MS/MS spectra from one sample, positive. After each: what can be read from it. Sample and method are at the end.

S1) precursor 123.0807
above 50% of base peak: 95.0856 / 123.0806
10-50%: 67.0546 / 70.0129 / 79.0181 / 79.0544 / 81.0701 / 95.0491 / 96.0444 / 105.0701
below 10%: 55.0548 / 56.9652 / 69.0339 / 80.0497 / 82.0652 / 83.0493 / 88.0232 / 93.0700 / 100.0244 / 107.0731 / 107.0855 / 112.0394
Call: Likely formula C8H10O ([M+H]+, ion C8H11O+). Eluted at 1.2 min.
Candidates for C8H10O [M+H]+, with the chance of each: 1-Phenylethanol, CC(O)c1ccccc1: 12%; 2-Phenylethanol, OCCc1ccccc1: 5%; 2-Methylbenzyl alcohol, Cc1ccccc1CO: 5%; other: 78%
Assigned peaks: m/z 55.0548 C4H7+; m/z 67.0546 C5H7+; m/z 69.0339 C4H5O+; m/z 79.0181 C5H3O+; m/z 79.0544 C6H7+; m/z 81.0701 C6H9+; m/z 83.0493 C5H7O+; m/z 93.0700 C7H9+; m/z 95.0491 C6H7O+; m/z 95.0856 C7H11+; m/z 105.0701 C8H9+; m/z 123.0806 precursor

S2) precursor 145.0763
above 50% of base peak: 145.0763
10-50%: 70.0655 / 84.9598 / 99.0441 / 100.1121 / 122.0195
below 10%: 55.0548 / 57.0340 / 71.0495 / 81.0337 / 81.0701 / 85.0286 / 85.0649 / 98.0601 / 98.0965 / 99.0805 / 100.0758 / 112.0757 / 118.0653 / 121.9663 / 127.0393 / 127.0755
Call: Ion formula probably C9H9N2+. Possibly formed in the source. Eluted at 1.2 min.

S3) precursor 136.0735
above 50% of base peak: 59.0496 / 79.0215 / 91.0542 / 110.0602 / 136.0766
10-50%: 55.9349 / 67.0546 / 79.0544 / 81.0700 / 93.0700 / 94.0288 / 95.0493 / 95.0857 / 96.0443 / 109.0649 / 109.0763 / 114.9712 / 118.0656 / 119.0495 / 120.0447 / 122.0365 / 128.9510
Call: Ion formula probably C8H10NO+. Eluted at 1.2 min.
Assigned peaks: m/z 59.0496 C3H7O+; m/z 67.0546 C5H7+; m/z 79.0544 C6H7+; m/z 81.0700 C6H9+; m/z 91.0542 C7H7+; m/z 93.0700 C7H9+; m/z 94.0288 C5H4NO+; m/z 95.0493 C6H7O+; m/z 96.0443 C5H6NO+; m/z 109.0649 C7H9O+; m/z 110.0602 C6H8NO+; m/z 118.0656 C8H8N+; m/z 119.0495 C8H7O+; m/z 120.0447 C7H6NO+; m/z 136.0766 precursor

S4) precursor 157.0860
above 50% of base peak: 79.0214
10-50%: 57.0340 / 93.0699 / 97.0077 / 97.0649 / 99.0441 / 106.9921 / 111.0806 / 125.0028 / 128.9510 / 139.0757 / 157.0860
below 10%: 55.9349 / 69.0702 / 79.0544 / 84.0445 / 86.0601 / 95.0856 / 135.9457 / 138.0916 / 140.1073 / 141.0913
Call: Likely formula C8H12O3 ([M+H]+, ion C8H13O3+). Some main peaks are unassigned, so the spectrum may be mixed. Eluted at 1.2 min.

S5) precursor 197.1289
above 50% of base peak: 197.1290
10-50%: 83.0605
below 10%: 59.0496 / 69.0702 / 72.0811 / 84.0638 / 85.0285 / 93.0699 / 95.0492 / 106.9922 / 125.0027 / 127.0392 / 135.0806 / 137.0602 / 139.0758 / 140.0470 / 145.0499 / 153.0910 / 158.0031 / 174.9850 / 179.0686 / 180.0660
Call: Ion formula probably C10H17N2O2+. This scan alone may not settle the call. Eluted at 1.2 min.
Assigned peaks: m/z 69.0702 C5H9+; m/z 83.0605 C4H7N2+; m/z 85.0285 C4H5O2+; m/z 197.1290 precursor

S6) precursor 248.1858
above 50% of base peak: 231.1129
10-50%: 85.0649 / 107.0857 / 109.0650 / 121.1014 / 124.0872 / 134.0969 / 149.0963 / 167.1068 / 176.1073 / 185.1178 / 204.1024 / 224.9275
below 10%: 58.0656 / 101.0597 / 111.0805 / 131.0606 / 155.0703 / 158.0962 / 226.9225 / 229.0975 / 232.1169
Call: Ion formula C12H26NO4+; adduct and structure open. This scan alone may not settle the call. Eluted at 1.2 min.

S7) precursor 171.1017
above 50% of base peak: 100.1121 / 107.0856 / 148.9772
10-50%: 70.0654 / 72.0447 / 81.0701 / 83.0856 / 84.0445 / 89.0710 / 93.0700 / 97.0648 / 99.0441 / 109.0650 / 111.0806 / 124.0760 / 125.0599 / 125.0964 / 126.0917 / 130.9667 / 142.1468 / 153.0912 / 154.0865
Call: Mass differences fit H2O to 153.0912, C2H6O to 125.0599, C2H4O2 to 111.0806, CH2O2 + H2O to 107.0856. Low-mass fragments fit 126.0917 C7H12NO+, 125.0964 C8H13O+, 125.0599 C7H9O2+, 124.0760 C7H10NO+, 111.0806 C7H11O+, 109.0650 C7H9O+, 107.0856 C8H11+, 99.0441 C5H7O2+, 97.0648 C6H9O+, 93.0700 C7H9+, 83.0856 C6H11+, 81.0701 C6H9+. Eluted at 1.2 min.

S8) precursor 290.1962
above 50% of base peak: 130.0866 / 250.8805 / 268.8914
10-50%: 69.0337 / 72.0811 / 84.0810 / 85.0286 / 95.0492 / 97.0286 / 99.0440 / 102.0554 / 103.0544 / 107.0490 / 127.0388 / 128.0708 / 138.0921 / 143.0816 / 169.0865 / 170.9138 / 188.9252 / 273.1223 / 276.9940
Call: Ion formula probably C14H28NO5+. This scan alone may not settle the call. Eluted at 1.2 min.
Assigned peaks: m/z 69.0337 C4H5O+; m/z 72.0811 C4H10N+; m/z 84.0810 C5H10N+; m/z 85.0286 C4H5O2+; m/z 95.0492 C6H7O+; m/z 97.0286 C5H5O2+; m/z 99.0440 C5H7O2+; m/z 102.0554 C4H8NO2+; m/z 103.0544 C8H7+; m/z 107.0490 C7H7O+; m/z 127.0388 C6H7O3+; m/z 128.0708 C6H10NO2+; m/z 130.0866 C6H12NO2+; m/z 138.0921 C8H12NO+
